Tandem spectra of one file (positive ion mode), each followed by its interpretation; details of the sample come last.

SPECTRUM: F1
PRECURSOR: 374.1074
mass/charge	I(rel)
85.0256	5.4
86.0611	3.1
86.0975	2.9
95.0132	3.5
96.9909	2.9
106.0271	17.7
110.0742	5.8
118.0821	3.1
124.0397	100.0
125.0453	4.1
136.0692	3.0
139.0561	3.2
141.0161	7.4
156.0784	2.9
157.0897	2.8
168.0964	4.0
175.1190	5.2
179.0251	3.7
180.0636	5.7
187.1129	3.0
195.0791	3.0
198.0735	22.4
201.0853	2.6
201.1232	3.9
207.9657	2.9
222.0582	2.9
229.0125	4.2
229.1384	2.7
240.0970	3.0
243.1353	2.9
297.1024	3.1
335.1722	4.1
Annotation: Ion C15H20NO10+, likely [M+H]+ of C15H19NO10; structure open. A better scan would help confirm this. Retention 1.0 min.
Peak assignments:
124.0397 C6H6NO2+

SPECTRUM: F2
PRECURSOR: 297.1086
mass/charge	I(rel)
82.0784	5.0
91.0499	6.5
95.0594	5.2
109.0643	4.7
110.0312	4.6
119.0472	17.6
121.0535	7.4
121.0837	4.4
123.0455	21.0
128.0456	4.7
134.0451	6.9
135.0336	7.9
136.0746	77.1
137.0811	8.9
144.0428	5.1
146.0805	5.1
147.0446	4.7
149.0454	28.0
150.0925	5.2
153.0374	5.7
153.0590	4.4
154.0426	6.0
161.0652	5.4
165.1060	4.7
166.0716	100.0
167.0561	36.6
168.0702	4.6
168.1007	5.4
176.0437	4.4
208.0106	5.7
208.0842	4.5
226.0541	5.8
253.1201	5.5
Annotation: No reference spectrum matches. No confident formula. By mass alone: 146.0805 C6H12NO3+, 95.0594 C5H7N2+. Retention 1.0 min.

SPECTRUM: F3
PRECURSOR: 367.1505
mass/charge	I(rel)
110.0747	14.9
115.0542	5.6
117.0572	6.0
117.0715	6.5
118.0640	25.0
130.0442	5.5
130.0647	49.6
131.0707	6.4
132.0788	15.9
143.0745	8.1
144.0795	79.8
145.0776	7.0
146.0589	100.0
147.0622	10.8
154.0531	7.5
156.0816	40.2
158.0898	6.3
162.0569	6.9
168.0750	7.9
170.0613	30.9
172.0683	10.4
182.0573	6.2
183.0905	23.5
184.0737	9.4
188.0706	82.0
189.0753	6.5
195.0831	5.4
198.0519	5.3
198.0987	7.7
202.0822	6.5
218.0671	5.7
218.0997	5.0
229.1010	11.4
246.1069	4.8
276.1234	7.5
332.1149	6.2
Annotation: Ion C17H23N2O7+, likely [M+H]+ of C17H22N2O7; structure open. A better scan would help confirm this. Retention 2.3 min.
Peak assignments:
115.0542 C9H7+
118.0640 C8H8N+
130.0647 C9H8N+
146.0589 C9H8NO+
183.0905 C12H11N2+
188.0706 C11H10NO2+
276.1234 C15H18NO4+ loss of C2H5NO3
Structure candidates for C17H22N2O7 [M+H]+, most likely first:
1-beta-D-Glucopyranosyl-L-tryptophan, NC(Cc1cn(C2OC(CO)C(O)C(O)C2O)c2ccccc12)C(=O)O 0.34
not listed 0.66

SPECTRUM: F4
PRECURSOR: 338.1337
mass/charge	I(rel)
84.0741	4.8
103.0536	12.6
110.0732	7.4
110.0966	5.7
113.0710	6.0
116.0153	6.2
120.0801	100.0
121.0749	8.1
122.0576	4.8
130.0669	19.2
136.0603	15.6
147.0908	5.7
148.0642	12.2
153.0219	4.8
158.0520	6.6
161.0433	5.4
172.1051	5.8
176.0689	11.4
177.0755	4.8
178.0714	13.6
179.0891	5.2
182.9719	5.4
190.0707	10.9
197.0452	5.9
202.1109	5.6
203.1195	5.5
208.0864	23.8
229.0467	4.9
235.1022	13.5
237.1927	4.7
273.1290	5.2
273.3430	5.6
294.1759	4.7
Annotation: Ion formula probably C15H20N3O6+. A better scan would help confirm this. Retention 2.4 min.
Peak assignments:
103.0536 C8H7+
110.0966 C7H12N+
113.0710 C5H9N2O+
120.0801 C8H10N+
121.0749 C7H9N2+
136.0603 C4H10NO4+
147.0908 C9H11N2+
161.0433 C6H9O5+
177.0755 C7H13O5+
178.0714 C6H12NO5+
190.0707 C7H12NO5+
208.0864 C13H10N3+

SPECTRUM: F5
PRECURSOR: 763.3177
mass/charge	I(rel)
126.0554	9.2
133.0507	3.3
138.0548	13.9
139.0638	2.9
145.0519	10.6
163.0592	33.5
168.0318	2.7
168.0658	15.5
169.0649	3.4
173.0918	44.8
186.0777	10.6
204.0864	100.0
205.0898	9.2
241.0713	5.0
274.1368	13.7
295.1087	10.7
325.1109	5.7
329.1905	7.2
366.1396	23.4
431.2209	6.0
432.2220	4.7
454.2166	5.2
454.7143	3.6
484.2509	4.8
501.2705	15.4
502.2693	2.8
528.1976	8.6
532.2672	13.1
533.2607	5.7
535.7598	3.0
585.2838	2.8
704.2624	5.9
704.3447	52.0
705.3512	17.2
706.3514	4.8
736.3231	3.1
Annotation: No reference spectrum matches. No confident formula. By mass alone: 173.0918 C7H13N2O3+, 168.0658 C8H10NO3+, 138.0548 C7H8NO2+, 126.0554 C6H8NO2+. Retention 2.5 min.

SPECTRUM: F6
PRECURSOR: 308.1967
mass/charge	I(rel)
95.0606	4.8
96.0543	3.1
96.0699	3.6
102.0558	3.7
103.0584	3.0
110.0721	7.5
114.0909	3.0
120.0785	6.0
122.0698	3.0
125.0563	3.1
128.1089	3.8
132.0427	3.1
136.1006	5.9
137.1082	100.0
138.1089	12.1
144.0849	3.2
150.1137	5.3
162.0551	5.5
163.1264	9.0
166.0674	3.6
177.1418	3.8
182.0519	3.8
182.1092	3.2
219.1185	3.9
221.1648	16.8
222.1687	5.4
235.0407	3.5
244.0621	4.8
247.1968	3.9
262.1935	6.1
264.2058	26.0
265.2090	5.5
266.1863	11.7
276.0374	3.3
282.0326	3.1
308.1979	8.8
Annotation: Composition C16H26N3O3+; not identified further. A better scan would help confirm this. Retention 2.5 min.

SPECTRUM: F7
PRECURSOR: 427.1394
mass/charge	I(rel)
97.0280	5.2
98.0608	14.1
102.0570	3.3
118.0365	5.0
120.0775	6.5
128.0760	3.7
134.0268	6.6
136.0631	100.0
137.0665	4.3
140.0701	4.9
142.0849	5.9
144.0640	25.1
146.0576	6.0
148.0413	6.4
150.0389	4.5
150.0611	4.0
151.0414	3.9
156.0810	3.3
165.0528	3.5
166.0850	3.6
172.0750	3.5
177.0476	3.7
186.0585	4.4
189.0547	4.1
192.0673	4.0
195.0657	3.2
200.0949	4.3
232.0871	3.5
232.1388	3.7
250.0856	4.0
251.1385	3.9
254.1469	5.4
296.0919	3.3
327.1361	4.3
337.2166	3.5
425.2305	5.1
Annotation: Ion formula probably C16H23N6O6S+. Retention 2.5 min.
Peak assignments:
97.0280 C5H5O2+
98.0608 C5H8NO+
134.0268 C4H8NO2S+
136.0631 C7H8N2O+•
140.0701 C7H10NO2+
150.0389 C4H8NO5+
186.0585 C8H12NO2S+
250.0856 C8H16N3O4S+

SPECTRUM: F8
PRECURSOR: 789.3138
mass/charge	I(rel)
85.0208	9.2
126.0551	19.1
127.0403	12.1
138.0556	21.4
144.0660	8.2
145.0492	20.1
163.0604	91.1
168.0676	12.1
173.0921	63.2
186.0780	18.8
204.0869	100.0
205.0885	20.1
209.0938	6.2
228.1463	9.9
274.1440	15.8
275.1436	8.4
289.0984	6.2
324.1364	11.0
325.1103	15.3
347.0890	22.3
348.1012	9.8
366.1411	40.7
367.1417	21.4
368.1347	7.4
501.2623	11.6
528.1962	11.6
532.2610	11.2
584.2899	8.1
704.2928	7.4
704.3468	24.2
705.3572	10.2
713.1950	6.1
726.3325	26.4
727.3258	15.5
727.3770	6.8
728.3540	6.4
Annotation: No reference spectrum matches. No confident formula. By mass alone: 144.0660 C6H10NO3+, 126.0551 C6H8NO2+. Retention 2.6 min.

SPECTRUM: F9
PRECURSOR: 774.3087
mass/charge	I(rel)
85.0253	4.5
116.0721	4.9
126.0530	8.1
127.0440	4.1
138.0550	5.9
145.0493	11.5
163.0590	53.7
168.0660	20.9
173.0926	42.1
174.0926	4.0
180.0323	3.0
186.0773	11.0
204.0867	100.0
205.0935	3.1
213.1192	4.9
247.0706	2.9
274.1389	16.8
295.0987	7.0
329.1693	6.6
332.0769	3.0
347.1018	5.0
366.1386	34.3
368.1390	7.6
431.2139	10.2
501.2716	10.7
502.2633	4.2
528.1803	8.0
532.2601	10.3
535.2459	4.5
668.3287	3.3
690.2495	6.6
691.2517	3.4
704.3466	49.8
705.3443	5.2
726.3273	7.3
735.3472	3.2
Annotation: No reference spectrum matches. No confident formula. By mass alone: 168.0660 C8H10NO3+, 138.0550 C7H8NO2+. Retention 2.6 min.

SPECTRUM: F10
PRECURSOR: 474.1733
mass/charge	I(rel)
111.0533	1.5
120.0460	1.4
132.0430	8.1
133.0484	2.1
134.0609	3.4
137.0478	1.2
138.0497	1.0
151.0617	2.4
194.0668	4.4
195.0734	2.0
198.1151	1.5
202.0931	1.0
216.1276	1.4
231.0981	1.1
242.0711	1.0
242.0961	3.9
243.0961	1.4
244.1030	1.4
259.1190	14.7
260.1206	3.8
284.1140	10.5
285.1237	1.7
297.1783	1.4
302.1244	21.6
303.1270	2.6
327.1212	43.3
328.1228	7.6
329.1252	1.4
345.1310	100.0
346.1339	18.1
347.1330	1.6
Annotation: [M+H]+ of C20H23N7O7, probably Folinic acid, Nc1nc(=O)c2c([nH]1)NCC(CNc1ccc(C(=O)NC(CCC(=O)O)C(=O)O)cc1)N2C=O. Likely class: Carboxylic acids and derivatives. Retention 2.6 min.
Peak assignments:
194.0668 C7H8N5O2+ from *C1CNc2[nH]c(N)nc(=O)c2N1C=O
259.1190 C13H15N4O2+
284.1140 C14H14N5O2+
345.1310 C15H17N6O4+
Structure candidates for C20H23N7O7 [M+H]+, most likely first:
Folinic acid, Nc1nc(=O)c2c([nH]1)NCC(CNc1ccc(C(=O)NC(CCC(=O)O)C(=O)O)cc1)N2C=O 0.75
CN1C(=O)c2nc(N)nc(=O)n2CC1CNc1ccc(C(=O)NC(CCC(=O)O)C(=O)O)cc1 0.05
10-Formyltetrahydrofolate, Nc1nc2c(c(=O)[nH]1)NC(CN(C=O)c1ccc(C(=O)NC(CCC(=O)O)C(=O)O)cc1)CN2 0.03
not listed 0.17

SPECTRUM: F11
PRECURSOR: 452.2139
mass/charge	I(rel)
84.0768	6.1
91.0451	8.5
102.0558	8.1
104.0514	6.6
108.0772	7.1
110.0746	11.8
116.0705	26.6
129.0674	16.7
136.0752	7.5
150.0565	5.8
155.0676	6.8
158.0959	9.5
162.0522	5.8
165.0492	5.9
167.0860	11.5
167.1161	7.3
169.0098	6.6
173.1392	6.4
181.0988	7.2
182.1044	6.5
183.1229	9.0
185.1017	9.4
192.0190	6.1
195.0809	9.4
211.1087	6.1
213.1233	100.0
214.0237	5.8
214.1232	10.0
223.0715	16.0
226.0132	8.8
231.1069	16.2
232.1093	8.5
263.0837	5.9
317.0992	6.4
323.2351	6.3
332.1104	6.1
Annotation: Ion formula probably C20H30N5O7+. Retention 2.6 min.
Peak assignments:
116.0705 C5H10NO2+
136.0752 C8H10NO+
158.0959 C11H12N+
167.0860 C13H11+
173.1392 C7H17N4O+
183.1229 C8H15N4O+
195.0809 C14H11O+
213.1233 C10H17N2O3+
214.1232 C14H16NO+
223.0715 C10H11N2O4+

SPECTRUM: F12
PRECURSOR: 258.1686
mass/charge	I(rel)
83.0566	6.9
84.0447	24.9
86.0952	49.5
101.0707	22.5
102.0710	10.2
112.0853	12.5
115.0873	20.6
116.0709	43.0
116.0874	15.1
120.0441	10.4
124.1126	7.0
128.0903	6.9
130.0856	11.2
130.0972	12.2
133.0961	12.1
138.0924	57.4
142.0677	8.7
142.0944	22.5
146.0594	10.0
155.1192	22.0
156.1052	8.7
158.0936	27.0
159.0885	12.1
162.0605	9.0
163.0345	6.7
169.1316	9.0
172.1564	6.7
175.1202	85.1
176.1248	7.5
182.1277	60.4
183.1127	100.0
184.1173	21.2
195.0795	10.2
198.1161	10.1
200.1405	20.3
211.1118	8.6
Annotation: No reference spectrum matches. No confident formula. By mass alone: 124.1126 C8H14N+, 116.0709 C5H10NO2+, 84.0447 C4H6NO+. Possible markers: 84.0447 (glutamate or glutamine fragment). Retention 2.7 min.

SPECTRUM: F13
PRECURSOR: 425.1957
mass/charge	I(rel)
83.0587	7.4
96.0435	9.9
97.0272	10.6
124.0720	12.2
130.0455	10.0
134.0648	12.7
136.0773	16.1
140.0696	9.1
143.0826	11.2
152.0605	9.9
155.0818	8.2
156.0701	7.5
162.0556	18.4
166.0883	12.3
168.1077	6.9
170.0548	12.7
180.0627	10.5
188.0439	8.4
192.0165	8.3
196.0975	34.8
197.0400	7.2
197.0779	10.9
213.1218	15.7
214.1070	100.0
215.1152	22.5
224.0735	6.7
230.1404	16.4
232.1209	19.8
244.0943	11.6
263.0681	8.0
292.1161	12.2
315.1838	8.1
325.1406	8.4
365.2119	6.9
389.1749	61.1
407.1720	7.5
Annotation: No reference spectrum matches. No confident formula. Mass differences fit 2 H2O to 389.1749. By mass alone: 170.0548 C6H8N3O3+. Retention 2.7 min.

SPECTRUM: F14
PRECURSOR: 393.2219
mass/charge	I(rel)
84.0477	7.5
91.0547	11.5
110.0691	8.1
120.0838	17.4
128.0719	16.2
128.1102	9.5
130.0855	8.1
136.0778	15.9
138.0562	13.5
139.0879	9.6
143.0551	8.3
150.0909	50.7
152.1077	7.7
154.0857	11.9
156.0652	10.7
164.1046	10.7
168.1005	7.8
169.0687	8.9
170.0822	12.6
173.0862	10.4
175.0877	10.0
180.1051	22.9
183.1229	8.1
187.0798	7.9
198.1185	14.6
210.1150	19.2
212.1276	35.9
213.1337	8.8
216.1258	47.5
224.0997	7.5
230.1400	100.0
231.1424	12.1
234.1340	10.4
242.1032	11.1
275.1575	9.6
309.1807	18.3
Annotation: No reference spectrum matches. No confident formula. By mass alone: 156.0652 C7H10NO3+, 91.0547 C7H7+. Retention 2.7 min.

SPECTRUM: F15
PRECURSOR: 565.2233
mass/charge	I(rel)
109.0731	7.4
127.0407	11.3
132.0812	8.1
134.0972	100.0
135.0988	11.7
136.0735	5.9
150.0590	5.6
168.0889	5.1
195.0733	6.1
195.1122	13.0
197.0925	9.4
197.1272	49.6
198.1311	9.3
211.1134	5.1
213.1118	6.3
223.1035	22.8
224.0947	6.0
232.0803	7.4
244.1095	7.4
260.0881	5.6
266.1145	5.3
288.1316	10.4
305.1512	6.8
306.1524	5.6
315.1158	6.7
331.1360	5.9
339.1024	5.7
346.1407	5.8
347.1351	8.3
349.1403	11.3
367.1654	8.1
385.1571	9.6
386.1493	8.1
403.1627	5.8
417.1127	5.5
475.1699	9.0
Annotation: [M+H]+ of C28H29F5N4O3; a weak lead is CNC(Cc1ccccc1)C(=O)N1CCCC1C(=O)NC(Cc1c[nH]c2ccccc12)C(=O)C(F)(F)C(F)(F)F or something close to it. Retention 2.7 min.
Peak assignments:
127.0407 C4H4FN4+
134.0972 C6H13FNO+
195.1122 C10H15N2O2+
197.0925 C9H13N2O3+
197.1272 C10H17N2O2+
223.1035 C12H13F2N2+
244.1095 C10H15FN3O3+
266.1145 C15H15F3N+
305.1512 C19H20F3+
315.1158 C17H16F5+
339.1024 C15H16F5O3+
417.1127 C21H14F5N4+
Structure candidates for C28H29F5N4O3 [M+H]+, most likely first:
CNC(Cc1ccccc1)C(=O)N1CCCC1C(=O)NC(Cc1c[nH]c2ccccc12)C(=O)C(F)(F)C(F)(F)F 0.50
not listed 0.50

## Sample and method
Source: Mus musculus
Instrument: maXis
Preparation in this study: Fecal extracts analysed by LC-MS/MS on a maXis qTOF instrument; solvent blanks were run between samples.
Run details: treatment: antibiotics (ampicillin, vancomycin, neomycin, metronidazole) and bile acid gavage; method: maXis qTOF, LC-MS/MS; material: feces; time: 48 hours
Title: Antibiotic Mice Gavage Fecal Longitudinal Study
